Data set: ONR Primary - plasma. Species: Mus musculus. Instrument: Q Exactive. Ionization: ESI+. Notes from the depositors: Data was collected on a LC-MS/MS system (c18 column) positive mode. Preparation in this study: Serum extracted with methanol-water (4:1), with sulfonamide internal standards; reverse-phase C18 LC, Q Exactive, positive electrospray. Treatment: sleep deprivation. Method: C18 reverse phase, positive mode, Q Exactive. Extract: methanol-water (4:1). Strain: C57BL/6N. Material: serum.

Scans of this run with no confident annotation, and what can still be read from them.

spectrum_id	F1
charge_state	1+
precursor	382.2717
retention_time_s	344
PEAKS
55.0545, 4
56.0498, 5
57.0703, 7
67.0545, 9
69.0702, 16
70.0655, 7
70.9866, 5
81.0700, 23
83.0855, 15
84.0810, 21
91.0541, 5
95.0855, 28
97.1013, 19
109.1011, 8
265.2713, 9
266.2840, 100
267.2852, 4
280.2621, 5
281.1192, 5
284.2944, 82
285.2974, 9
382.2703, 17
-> Lipid SPBP 18:0;O2 (C18H40NO5P, [M+H]+); chains and positions are not fixed.
Peaks:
382.2703 C18H41NO5P+ precursor
284.2944 C18H38NO+ (H3PO4 lost)
109.1011 C8H13+
97.1013 C7H13+
95.0855 C7H11+
91.0541 C7H7+
84.0810 C5H10N+
83.0855 C6H11+
81.0700 C6H9+
70.0655 C4H8N+
69.0702 C5H9+
67.0545 C5H7+
57.0703 C4H9+
56.0498 C3H6N+

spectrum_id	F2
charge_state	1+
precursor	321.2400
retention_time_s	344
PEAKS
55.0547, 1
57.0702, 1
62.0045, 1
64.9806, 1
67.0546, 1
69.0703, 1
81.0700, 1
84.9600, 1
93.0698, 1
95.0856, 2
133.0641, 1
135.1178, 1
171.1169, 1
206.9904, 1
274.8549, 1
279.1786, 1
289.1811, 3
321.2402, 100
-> Best ion formula, uncertain: C18H34NaO3+. A better scan would help confirm this.

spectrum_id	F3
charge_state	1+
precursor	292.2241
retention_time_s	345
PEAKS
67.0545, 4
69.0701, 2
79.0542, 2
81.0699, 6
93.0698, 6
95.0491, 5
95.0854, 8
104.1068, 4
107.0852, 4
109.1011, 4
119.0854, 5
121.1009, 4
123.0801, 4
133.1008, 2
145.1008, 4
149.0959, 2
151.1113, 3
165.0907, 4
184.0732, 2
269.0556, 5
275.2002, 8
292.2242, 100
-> Fragments with one fitting formula: 109.1011 C8H13+, 104.1068 C5H14NO+, 95.0854 C7H11+, 81.0699 C6H9+, 79.0542 C6H7+, 69.0701 C5H9+, 67.0545 C5H7+. No confident formula. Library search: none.

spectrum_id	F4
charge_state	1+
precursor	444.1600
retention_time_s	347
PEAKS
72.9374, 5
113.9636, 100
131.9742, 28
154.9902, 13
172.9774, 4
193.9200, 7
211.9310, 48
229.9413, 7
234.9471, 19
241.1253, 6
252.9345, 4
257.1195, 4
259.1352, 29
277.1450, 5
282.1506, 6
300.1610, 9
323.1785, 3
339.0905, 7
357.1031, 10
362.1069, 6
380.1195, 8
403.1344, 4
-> Reads as iron adduct ion (FeC18H34N3O4S+).

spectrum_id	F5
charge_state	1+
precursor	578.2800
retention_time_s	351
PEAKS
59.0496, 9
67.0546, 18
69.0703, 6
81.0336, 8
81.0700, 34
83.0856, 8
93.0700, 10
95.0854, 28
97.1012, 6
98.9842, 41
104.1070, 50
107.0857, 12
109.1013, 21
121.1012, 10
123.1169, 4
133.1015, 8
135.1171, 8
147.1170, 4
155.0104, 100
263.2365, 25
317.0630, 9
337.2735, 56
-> Fragments with one fitting formula: 135.1171 C10H15+, 133.1015 C10H13+, 121.1012 C9H13+, 109.1013 C8H13+, 107.0857 C8H11+, 104.1070 C5H14NO+, 97.1012 C7H13+, 95.0854 C7H11+, 93.0700 C7H9+, 83.0856 C6H11+, 81.0700 C6H9+, 81.0336 C5H5O+, 69.0703 C5H9+, 67.0546 C5H7+, 59.0496 C3H7O+. No confident formula. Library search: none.

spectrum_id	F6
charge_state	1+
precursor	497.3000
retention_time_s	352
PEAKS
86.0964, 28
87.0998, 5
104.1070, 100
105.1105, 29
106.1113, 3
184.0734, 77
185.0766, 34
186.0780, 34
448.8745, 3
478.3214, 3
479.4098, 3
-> Fragments with one fitting formula: 104.1070 C5H14NO+, 86.0964 C5H12N+. No confident formula. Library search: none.

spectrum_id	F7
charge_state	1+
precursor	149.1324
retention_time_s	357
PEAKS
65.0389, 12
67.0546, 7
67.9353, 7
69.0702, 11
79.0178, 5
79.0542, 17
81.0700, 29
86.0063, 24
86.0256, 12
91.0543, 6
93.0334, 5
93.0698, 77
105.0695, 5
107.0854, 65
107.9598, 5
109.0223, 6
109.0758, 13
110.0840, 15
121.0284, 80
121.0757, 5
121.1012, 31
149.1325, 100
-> Ion formula C11H17+; adduct and structure open.
Peaks:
149.1325 C11H17+ precursor
121.1012 C9H13+ (C2H4 lost)
107.0854 C8H11+ (C3H6 lost)
105.0695 C8H9+ (C3H8 lost)
93.0698 C7H9+ (C4H8 lost)
91.0543 C7H7+ (C4H10 lost)
81.0700 C6H9+ (C5H8 lost)
79.0542 C6H7+ (C5H10 lost)
69.0702 C5H9+ (C6H8 lost)
67.0546 C5H7+ (C6H10 lost)
65.0389 C5H5+ (C6H12 lost)

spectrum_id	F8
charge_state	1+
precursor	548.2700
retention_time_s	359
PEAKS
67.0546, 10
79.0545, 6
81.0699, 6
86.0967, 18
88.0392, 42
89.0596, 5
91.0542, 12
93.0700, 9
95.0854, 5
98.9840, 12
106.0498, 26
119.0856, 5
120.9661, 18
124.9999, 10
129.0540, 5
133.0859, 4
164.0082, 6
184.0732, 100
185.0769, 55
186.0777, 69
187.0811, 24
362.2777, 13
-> Fragments with one fitting formula: 106.0498 C3H8NO3+, 93.0700 C7H9+, 91.0542 C7H7+, 89.0596 C4H9O2+, 88.0392 C3H6NO2+, 86.0967 C5H12N+, 81.0699 C6H9+, 79.0545 C6H7+, 67.0546 C5H7+. No confident formula. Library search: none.
